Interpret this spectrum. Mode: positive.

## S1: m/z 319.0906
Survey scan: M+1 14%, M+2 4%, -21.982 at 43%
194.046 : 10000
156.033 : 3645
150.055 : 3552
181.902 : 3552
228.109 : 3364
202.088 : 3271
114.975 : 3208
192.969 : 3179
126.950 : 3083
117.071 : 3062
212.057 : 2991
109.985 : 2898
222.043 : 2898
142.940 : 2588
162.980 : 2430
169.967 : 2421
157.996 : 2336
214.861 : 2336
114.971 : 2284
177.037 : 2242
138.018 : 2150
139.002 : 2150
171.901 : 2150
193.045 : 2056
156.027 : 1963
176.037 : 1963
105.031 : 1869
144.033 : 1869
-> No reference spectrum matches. No confident formula. By mass alone: 117.071 C9H9+. Retention time: 1.1 min. CE 15.

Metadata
Mass spectrometer: Waters SYNAPT G2-S
